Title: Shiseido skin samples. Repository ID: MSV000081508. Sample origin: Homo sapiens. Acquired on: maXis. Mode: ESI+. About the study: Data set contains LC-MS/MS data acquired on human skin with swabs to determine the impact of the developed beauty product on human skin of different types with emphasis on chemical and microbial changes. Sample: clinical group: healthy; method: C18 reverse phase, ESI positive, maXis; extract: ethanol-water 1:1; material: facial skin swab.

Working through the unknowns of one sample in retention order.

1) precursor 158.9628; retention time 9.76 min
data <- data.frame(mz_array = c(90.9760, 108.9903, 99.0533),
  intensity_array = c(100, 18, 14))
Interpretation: Likely salt cluster ion: C2H2O4Na3+.

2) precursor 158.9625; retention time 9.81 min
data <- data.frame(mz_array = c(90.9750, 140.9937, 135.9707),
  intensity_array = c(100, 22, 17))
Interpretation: Likely salt cluster ion: C2H2O4Na3+. This scan alone may not settle the call.

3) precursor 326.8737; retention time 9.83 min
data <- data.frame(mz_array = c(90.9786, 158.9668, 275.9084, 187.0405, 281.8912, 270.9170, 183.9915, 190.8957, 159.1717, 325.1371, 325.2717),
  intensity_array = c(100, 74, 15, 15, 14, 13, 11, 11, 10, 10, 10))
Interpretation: Reads as inorganic or metal-containing ion. This scan alone may not settle the call.

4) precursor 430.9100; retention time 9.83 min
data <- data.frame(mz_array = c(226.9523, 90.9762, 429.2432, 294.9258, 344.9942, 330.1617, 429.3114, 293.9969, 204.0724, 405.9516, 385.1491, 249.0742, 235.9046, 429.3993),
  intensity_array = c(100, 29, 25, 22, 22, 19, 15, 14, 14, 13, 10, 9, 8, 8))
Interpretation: Reads as inorganic or metal-containing ion. This scan alone may not settle the call.

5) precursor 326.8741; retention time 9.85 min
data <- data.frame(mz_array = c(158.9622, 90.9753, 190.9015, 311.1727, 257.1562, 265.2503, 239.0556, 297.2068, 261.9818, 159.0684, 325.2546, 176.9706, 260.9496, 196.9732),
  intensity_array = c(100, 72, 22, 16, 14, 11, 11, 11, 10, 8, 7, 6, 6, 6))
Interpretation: Reads as inorganic or metal-containing ion.

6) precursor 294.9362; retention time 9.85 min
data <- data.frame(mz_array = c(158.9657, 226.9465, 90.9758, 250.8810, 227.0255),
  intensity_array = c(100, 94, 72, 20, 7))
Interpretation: Reads as inorganic or metal-containing ion.

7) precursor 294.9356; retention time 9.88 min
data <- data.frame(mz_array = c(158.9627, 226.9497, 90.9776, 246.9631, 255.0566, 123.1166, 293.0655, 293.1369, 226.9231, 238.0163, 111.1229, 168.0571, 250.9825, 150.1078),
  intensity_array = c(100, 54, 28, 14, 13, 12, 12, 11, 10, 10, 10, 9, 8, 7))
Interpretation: Likely salt cluster ion: C4H4O8Na5+. This scan alone may not settle the call.

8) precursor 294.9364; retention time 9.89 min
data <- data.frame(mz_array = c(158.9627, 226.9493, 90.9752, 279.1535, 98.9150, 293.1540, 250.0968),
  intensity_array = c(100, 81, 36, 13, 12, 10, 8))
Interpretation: Reads as inorganic or metal-containing ion.
